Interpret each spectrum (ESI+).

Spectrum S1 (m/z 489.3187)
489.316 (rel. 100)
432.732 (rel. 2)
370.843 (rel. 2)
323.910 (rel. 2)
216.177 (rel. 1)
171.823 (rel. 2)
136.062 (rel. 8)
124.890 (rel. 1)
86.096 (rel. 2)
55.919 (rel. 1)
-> Low-mass fragments fit 136.062 C5H6N5+, 86.096 C5H12N+. Commonly read as 136.062 (protonated adenine), 86.096 (leucine or isoleucine immonium), though other structures fit. CE 27.5.

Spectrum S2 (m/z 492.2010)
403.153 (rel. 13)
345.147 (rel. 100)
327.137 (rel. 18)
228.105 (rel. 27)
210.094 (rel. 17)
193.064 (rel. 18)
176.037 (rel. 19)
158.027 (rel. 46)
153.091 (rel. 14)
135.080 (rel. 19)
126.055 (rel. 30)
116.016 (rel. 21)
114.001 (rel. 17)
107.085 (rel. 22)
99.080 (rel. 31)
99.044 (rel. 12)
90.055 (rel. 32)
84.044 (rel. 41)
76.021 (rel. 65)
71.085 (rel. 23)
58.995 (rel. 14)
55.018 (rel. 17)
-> Low-mass fragments fit 135.080 C9H11O+, 126.055 C6H8NO2+, 107.085 C8H11+, 99.080 C6H11O+, 99.044 C5H7O2+, 90.055 C3H8NO2+, 84.044 C4H6NO+, 71.085 C5H11+, 55.018 C3H3O+. Commonly read as 84.044 (glutamate or glutamine fragment), though other structures fit. Formula candidates: C20H34N3O9S+ (score 0.13, explains 100%). CE 27.5.

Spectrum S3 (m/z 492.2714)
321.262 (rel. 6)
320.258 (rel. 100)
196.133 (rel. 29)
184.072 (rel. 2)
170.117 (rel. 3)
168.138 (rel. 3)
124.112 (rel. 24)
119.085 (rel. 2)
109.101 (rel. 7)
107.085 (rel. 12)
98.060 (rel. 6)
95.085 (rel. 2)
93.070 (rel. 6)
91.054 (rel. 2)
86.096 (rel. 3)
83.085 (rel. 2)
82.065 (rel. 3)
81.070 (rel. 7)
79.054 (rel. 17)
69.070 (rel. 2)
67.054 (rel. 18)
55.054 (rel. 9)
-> Low-mass fragments fit 124.112 C8H14N+, 109.101 C8H13+, 107.085 C8H11+, 98.060 C5H8NO+, 93.070 C7H9+, 81.070 C6H9+, 79.054 C6H7+, 67.054 C5H7+, 55.054 C4H7+. CE 27.5.

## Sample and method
Source given for the study: Glycine max
Mass spectrometer: Q Exactive
Title: Reference metabolome of Glycine max, several tissues, redundant spectra removed
